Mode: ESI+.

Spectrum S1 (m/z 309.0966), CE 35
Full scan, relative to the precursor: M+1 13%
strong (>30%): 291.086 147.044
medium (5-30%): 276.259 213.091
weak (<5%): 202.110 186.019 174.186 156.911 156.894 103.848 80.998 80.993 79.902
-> Tentative composition C15H17O7+. RT 3518 s.
Assigned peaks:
147.044 C9H7O2+
213.091 C14H13O2+
291.086 C15H15O6+

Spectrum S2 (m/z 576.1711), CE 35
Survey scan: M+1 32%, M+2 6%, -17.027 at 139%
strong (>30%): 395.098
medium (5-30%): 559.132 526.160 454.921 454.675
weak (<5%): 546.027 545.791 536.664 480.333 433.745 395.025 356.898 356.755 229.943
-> Tentative composition C27H30NO13+. RT 3540 s.
Assigned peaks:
395.025 C16H11O12+
395.098 C18H19O10+

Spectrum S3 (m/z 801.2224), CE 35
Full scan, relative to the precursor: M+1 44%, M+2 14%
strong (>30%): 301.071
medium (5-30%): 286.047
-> Tentative composition C38H41O19+. RT 3569 s.
Assigned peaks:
301.071 C16H13O6+

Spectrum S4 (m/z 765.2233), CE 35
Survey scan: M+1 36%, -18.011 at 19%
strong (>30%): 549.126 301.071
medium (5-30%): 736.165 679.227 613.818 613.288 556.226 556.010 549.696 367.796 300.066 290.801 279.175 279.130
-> Tentative composition C35H41O19+. RT 3591 s.
Assigned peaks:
279.175 C20H23O+
301.071 C16H13O6+
549.126 C25H25O14+

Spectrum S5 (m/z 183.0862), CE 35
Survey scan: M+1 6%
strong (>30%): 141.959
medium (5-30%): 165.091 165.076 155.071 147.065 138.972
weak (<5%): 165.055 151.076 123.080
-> Ion formula C6H15O6+; adduct and structure open. Some main peaks are unassigned, so the spectrum may be mixed. RT 3612 s.

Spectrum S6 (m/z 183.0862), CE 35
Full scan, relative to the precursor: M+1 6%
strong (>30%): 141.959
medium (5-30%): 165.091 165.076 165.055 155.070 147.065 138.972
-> Ion formula C6H15O6+; adduct and structure open. Some main peaks are unassigned, so the spectrum may be mixed. RT 3656 s.

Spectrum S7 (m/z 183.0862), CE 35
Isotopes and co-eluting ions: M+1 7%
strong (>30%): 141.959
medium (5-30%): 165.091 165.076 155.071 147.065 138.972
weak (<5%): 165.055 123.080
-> Ion formula C6H15O6+; adduct and structure open. Some main peaks are unassigned, so the spectrum may be mixed. RT 3702 s.

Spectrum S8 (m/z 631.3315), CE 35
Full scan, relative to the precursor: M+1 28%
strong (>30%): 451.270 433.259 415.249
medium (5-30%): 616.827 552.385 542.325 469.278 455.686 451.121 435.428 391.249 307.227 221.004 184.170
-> Tentative composition C31H51O13+. RT 3944 s.
Assigned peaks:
307.227 C19H31O3+
391.249 C23H35O5+
433.259 C25H37O6+
451.270 C25H39O7+
469.278 C25H41O8+

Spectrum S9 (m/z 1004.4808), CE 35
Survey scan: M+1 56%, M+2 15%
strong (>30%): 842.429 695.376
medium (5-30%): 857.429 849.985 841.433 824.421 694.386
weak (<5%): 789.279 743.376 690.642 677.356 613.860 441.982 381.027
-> Mass differences fit C6H10O5 to 842.429, C6H12O6 to 824.421. RT 3952 s.

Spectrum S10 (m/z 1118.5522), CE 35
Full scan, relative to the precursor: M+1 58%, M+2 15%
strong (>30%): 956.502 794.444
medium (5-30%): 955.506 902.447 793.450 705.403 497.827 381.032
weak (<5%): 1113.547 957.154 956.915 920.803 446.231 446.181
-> Mass differences fit C6H10O5 to 956.502, C12H20O10 to 794.444. RT 3955 s.

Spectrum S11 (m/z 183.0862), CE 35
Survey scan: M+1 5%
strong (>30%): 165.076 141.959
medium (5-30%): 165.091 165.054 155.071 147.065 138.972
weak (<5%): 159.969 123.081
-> Ion formula C6H15O6+; adduct and structure open. Some main peaks are unassigned, so the spectrum may be mixed. RT 3970 s.

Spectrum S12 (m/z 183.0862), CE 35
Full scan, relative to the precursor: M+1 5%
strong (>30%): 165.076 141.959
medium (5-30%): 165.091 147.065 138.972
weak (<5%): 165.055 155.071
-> Ion formula C6H15O6+; adduct and structure open. Some main peaks are unassigned, so the spectrum may be mixed. RT 4032 s.

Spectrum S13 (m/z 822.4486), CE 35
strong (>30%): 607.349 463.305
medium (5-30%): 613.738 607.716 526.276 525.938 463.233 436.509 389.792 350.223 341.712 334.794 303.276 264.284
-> Tentative composition C39H68NO17+. RT 4043 s.

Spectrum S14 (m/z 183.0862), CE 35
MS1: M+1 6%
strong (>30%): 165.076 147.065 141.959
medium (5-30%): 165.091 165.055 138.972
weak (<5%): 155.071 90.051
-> Ion formula C6H15O6+; adduct and structure open. Some main peaks are unassigned, so the spectrum may be mixed. RT 4072 s.

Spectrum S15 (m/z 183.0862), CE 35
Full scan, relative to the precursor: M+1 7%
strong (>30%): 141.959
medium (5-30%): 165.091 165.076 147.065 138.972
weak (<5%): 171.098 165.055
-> Ion formula C6H15O6+; adduct and structure open. Some main peaks are unassigned, so the spectrum may be mixed. RT 4125 s.

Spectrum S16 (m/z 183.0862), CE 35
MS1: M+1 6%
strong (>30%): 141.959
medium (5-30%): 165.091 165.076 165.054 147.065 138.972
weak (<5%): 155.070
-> Ion formula C6H15O6+; adduct and structure open. Some main peaks are unassigned, so the spectrum may be mixed. RT 4166 s.

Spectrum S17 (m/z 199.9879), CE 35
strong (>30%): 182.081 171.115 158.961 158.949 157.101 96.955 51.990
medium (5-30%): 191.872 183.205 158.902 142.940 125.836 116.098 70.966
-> Likely inorganic or metal-containing ion. RT 4180 s.

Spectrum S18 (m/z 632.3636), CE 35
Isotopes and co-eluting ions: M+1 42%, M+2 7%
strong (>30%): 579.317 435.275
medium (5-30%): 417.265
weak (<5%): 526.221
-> Tentative formulas, best first: C31H54NO12+ (39% of fragment height). RT 4184 s.

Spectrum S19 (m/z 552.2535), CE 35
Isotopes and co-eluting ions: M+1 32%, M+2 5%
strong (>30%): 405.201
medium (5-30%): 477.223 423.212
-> Tentative formulas, best first: C28H43NO6PS+ (100% of fragment height). RT 4221 s.

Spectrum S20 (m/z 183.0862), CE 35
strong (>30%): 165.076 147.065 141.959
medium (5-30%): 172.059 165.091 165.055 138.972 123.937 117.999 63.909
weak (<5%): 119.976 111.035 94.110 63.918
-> Ion formula C6H15O6+; adduct and structure open. Some main peaks are unassigned, so the spectrum may be mixed. RT 4228 s.

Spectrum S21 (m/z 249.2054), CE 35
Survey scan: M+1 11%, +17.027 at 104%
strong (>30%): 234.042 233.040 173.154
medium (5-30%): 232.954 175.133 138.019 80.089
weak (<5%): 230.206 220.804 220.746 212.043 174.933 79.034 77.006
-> Ion formula C13H29O4+; adduct and structure open. This scan alone may not settle the call. Some main peaks are unassigned, so the spectrum may be mixed. RT 4294 s.

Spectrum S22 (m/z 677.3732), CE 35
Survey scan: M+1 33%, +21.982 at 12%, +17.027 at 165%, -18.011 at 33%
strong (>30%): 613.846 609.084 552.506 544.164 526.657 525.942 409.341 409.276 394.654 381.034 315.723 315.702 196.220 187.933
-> Tentative composition C33H57O14+. Another ion of the same compound would help confirm this. Some main peaks are unassigned, so the spectrum may be mixed. RT 4336 s.

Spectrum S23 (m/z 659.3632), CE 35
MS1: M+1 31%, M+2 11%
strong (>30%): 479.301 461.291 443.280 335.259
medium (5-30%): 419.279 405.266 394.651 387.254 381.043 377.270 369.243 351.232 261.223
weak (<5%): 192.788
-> Tentative composition C33H55O13+. Class: Steroids and steroid derivatives. RT 4339 s.
Assigned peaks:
335.259 C21H35O3+
351.232 C24H31O2+
377.270 C23H37O4+
387.254 C24H35O4+
419.279 C25H39O5+
461.291 C27H41O6+
479.301 C27H43O7+

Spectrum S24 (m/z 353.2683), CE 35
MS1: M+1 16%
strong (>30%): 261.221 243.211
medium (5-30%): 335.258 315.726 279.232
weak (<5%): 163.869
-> Likely formula C21H36O4 ([M+H]+, ion C21H37O4+). RT 4343 s.
Assigned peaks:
243.211 C18H27+
261.221 C18H29O+
279.232 C18H31O2+
335.258 C21H35O3+

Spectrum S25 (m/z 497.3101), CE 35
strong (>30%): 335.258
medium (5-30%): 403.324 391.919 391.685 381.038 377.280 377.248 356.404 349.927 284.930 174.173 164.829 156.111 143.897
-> Tentative composition C27H45O8+. RT 4346 s.
Assigned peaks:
335.258 C21H35O3+
377.248 C26H33O2+

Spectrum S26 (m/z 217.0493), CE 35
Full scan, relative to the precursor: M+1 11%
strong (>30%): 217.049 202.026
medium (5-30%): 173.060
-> [M+H]+ of C12H8O4; a weak lead is Isobergaptene, COc1cc2occc2c2oc(=O)ccc12 or something close to it. RT 4354 s.
Chance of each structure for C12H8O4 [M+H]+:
Bergapten, COc1c2ccoc2cc2oc(=O)ccc12, p=0.30
2-methoxyfuro[3,2-g]chromen-5-one, COc1cc2cc3c(=O)ccoc3cc2o1, p=0.06
4-methoxyfuro[2,3-f]chromen-7-one, COc1cc2oc(=O)ccc2c2occc12, p=0.04
Isobergaptene, COc1cc2occc2c2oc(=O)ccc12, p=0.03
2-methoxyfuro[3,2-g]chromen-7-one, COc1cc2cc3ccc(=O)oc3cc2o1, p=0.03
none of these, p=0.54
Assigned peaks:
173.060 C11H9O2+
202.026 C11H6O4+•
217.049 C12H9O4+ precursor

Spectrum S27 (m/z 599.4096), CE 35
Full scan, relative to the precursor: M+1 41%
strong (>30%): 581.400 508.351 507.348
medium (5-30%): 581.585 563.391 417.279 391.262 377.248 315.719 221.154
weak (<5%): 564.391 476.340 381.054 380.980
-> Tentative composition C40H55O4+. RT 4361 s.
Assigned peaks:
221.154 C14H21O2+
377.248 C26H33O2+
391.262 C27H35O2+
417.279 C29H37O2+
507.348 C33H47O4+
563.391 C40H51O2+
581.400 C40H53O3+

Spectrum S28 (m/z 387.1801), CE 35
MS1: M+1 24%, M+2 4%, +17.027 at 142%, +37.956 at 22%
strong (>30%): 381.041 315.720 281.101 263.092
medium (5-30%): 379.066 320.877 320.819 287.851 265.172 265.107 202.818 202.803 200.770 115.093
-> Tentative composition C22H27O6+. Some main peaks are unassigned, so the spectrum may be mixed. RT 4376 s.

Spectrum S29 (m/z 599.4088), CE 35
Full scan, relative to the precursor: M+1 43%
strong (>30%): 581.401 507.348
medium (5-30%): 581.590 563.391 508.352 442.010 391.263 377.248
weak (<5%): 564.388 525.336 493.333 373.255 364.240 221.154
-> Tentative composition C40H55O4+. RT 4382 s.
Assigned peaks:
221.154 C14H21O2+
377.248 C26H33O2+
391.263 C27H35O2+
493.333 C32H45O4+
507.348 C33H47O4+
563.391 C40H51O2+
581.401 C40H53O3+

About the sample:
Listed for the study as a whole: Petroselinum crispum, blank sample
MS platform: LTQ-FT (Thermo Fisher Scientific)
This injection: treatment: greenhouse grown, 34S labeled; cultivar: Paramount; organism: Petroselinum crispum
Project: LC-MS analysis of parsley
